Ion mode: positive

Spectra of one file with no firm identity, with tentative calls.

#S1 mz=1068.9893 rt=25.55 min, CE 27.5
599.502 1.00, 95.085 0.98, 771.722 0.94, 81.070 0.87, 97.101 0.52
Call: C69H130NO6+; most likely C69H126O6 as [M+NH4]+. No structure assigned. A better scan would help confirm this.

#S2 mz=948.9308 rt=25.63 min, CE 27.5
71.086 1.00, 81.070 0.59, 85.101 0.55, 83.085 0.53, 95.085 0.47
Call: Main product ions: 85.101 C6H13+, 81.070 C6H9+, 71.086 C5H11+. Ion formula probably C61H122NO5+.

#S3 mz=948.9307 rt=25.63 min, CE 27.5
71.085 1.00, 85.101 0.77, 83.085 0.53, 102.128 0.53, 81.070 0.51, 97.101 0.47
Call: Main product ions: 85.101 C6H13+, 83.085 C6H11+, 71.085 C5H11+. Ion formula probably C61H122NO5+.

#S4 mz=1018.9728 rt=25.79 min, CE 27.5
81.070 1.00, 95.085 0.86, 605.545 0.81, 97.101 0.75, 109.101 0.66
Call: Ion formula probably C65H128NO6+.

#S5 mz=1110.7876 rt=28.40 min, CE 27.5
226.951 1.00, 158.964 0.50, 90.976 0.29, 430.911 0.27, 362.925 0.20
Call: Probably not a sample metabolite as such: salt cluster ion, C16H12O28F6Na15+.

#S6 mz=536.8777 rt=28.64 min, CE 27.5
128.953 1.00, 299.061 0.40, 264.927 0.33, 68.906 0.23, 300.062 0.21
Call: Reads as inorganic or metal-containing ion.
